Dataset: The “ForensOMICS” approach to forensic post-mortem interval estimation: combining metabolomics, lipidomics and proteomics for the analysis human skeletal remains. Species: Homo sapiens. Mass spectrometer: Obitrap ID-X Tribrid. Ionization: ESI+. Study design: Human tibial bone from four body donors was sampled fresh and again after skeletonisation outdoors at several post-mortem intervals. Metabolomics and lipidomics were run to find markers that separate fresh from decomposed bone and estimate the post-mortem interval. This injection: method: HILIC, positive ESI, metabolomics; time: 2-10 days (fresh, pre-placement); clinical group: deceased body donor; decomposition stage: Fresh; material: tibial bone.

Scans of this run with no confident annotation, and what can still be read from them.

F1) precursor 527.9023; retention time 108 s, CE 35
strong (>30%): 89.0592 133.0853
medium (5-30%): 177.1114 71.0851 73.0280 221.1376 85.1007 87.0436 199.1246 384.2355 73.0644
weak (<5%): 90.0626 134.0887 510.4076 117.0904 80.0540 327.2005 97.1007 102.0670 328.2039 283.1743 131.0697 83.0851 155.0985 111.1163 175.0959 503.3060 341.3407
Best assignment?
No annotation. The spectrum may be mixed.

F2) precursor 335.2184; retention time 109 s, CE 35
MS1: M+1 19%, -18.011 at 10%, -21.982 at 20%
strong (>30%): 335.2180 [precursor]
weak (<5%): 89.0591 317.2087 67.0538 [C5H7+] 85.1007 [C6H13+] 71.0850 [C5H11+] 95.0849 [C7H11+] 93.0693 [C7H9+] 185.1530 [C11H21O2+] 109.1006 [C8H13+] 240.0199 123.8329 89.0620 162.0117
Annotation?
Ion formula probably C18H32NaO4+. Estimated probability 0.76.

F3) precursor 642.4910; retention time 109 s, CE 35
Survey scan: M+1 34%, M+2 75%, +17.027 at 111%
strong (>30%): 279.2309 [C18H31O2+] 89.0592 133.0853 81.0694 [C6H9+] 95.0850 [C7H11+]
medium (5-30%): 277.2148 [C18H29O2+] 625.5118 109.1006 [C8H13+] 295.2260 [C18H31O3+] 97.1008 [C7H13+] 177.1115 83.0851 [C6H11+] 93.0695 [C7H9+] 151.1112 [C10H15O+] 123.1162 [C9H15+] 103.0383 [C4H7O3+] 147.1161 [C11H15+] 121.1007 [C9H13+] 161.1316 [C12H17+] 107.0850 [C8H11+] 87.0435 [C4H7O2+] 85.1007 [C6H13+] 139.1113 [C9H15O+] 125.0953 [C8H13O+] 149.1320 [C11H17+] 255.2306 [C16H31O2+] 79.0538 [C6H7+] 135.1162 [C10H15+]
Which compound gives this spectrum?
Ion formula probably C36H68NO8+. A better scan would help confirm this. Estimated probability 0.87.

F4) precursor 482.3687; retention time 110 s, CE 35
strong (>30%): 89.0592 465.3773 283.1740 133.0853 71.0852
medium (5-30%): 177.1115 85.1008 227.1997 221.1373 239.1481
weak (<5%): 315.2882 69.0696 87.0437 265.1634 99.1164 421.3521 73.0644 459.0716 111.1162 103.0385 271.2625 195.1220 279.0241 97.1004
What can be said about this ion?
No annotation. The spectrum may be mixed.

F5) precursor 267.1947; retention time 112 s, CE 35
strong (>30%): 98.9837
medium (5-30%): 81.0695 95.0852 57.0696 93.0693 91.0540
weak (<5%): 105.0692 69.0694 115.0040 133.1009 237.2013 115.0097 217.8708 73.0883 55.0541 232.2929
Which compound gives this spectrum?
Composition C16H27O3+; not identified further. A better scan would help confirm this. Some main peaks are unassigned, so the spectrum may be mixed. The spectrum may be mixed.

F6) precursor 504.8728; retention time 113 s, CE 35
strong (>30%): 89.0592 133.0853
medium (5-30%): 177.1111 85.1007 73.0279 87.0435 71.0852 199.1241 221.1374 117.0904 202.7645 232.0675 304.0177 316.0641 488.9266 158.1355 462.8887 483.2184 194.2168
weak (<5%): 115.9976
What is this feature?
No annotation. The spectrum may be mixed.

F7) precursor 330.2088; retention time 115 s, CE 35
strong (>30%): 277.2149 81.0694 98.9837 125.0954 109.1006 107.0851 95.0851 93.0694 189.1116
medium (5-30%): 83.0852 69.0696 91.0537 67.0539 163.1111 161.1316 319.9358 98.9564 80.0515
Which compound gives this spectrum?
No annotation.

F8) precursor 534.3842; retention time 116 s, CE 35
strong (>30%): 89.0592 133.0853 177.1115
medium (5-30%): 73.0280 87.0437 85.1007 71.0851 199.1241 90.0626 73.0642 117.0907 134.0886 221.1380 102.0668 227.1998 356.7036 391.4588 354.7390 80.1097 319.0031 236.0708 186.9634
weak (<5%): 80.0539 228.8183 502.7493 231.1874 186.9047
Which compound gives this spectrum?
No annotation. The spectrum may be mixed.

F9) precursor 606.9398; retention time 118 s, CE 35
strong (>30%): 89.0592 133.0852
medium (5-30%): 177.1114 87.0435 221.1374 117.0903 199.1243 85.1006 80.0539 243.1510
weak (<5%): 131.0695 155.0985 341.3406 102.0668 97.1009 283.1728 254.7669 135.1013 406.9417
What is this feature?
Not annotated. The spectrum may be mixed.

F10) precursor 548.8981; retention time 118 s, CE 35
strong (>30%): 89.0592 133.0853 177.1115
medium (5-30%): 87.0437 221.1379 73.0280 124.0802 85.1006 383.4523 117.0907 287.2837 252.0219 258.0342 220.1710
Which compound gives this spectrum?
No confident match or formula. The spectrum may be mixed.

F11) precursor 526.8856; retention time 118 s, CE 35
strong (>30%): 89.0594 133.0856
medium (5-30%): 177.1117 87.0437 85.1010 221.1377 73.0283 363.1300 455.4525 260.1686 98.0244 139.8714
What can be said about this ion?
No annotation. The spectrum may be mixed.

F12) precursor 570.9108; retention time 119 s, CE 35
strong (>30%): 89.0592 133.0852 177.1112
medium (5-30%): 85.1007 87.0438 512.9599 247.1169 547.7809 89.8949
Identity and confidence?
Unknown. The spectrum may be mixed.

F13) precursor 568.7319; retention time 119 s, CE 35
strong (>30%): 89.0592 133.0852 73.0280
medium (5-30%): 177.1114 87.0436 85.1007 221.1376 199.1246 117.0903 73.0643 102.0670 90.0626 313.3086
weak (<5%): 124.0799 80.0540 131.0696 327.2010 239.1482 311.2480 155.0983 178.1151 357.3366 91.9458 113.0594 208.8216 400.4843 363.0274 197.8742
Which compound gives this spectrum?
No confident match or formula. The spectrum may be mixed.

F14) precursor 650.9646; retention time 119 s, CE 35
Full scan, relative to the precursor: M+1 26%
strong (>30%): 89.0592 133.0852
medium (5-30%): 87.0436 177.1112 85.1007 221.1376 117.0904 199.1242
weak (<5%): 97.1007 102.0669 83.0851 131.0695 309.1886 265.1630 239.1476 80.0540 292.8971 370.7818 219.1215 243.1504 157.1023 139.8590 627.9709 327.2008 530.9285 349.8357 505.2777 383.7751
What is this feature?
Unknown.

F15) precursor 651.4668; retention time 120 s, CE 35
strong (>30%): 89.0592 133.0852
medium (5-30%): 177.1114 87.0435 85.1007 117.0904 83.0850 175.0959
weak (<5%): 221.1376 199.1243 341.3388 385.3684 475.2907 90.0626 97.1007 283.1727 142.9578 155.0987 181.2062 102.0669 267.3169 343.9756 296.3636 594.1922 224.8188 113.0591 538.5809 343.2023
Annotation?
Candidate ion formulas, none certain: C35H63N4O7+ 0.09. The spectrum may be mixed.

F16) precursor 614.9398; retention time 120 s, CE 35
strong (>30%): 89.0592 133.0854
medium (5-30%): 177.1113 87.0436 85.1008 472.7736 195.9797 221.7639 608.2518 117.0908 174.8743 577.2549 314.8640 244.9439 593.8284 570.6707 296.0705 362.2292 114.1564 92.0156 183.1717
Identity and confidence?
No confident match or formula. The spectrum may be mixed.

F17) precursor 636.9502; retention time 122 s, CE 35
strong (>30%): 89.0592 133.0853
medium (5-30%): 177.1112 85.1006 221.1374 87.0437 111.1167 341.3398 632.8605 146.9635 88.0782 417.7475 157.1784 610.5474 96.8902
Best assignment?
No confident match or formula. The spectrum may be mixed.

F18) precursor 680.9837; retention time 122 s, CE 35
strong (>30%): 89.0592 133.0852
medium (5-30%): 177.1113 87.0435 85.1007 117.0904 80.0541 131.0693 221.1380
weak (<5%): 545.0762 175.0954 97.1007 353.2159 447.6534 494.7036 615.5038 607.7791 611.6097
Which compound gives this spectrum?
Not annotated. The spectrum may be mixed.

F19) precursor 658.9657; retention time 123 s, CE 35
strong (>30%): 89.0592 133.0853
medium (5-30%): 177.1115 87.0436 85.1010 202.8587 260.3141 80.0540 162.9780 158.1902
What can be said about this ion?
Candidate ion formulas, none certain: C19H17O22P2+ 0.24; C21H17KO20P+ 0.08.
